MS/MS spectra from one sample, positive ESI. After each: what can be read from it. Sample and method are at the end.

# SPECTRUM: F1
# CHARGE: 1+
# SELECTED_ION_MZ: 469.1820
m=81.0341 i=16 "C5H5O+"
m=83.0498 i=5 "C5H7O+"
m=99.0449 i=6 "C5H7O2+"
m=109.0287 i=7 "C6H5O2+"
m=175.0864 i=8 "C10H11N2O+"
m=191.0813 i=61 "C10H11N2O2+"
m=289.1181 i=18 "C15H17N2O4+"
m=307.1280 i=100 "C15H19N2O5+"
m=325.1389 i=98 "C15H21N2O6+"
m=325.1781 i=5
m=331.1293 i=11 "C17H19N2O5+"
m=336.7828 i=9
m=349.1391 i=15 "C17H21N2O6+"
m=389.1717 i=10 "C20H25N2O6+"
m=397.1388 i=16 "C21H21N2O6+"
m=415.1493 i=23 "C21H23N2O7+"
m=433.1575 i=19
m=451.1684 i=19
$$$$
Tentative composition C21H29N2O10+. Confidence 0.85. Eluted at 4.4 min.

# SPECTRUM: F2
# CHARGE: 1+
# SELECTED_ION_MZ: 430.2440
m=84.0811 i=3
m=96.0809 i=5 "C6H10N+"
m=108.1492 i=3
m=111.1209 i=3
m=115.0388 i=4
m=123.1169 i=16 "C9H15+"
m=159.0652 i=8 "C7H11O4+ (*CCOC(=O)CCC(=O)OC)"
m=176.0925 i=5 "C7H14NO4+"
m=216.1228 i=100 "C10H18NO4+"
m=336.7635 i=5
m=336.7993 i=7
m=430.2478 i=27 "C21H36NO8+ precursor"
$$$$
[M+H]+ of C21H35NO8, probably COC(=O)CCC(=O)OCCN1C(C)(C)CC(OC(=O)CCC(=O)OC)CC1(C)C. Confidence 0.75. Eluted at 4.6 min.
Candidates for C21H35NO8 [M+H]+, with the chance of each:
COC(=O)CCC(=O)OCCN1C(C)(C)CC(OC(=O)CCC(=O)OC)CC1(C)C (75%)
none of these (25%)

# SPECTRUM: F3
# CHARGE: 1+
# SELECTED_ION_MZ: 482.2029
m=153.1274 i=5 "C10H17O+"
m=181.0858 i=8 "C10H13O3+"
m=191.0700 i=6 "C11H11O3+"
m=192.0782 i=9
m=194.0935 i=46 "C11H14O3+•"
m=196.1096 i=6
m=197.0441 i=21 "C9H9O5+"
m=206.0935 i=100 "C12H14O3+•"
m=223.0957 i=15 "C12H15O4+"
m=224.1041 i=82 "C12H16O4+•"
m=336.7871 i=5
m=339.1109 i=24
m=357.1218 i=7
m=373.1287 i=8 "C20H21O7+"
m=391.1383 i=12 "C20H23O8+"
m=403.1382 i=9 "C21H23O8+"
m=441.1426 i=57
m=459.1521 i=19
$$$$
Tentative composition C23H32NO10+. A better scan would help confirm this. Confidence 0.82. Eluted at 4.4 min.

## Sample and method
Sample origin: Areca catechu
Acquired on: Orbitrap Fusion
Material: stem
Setting: botanical garden, adult live plants
Title: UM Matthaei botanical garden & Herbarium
Tags: Plant peptides
Accession: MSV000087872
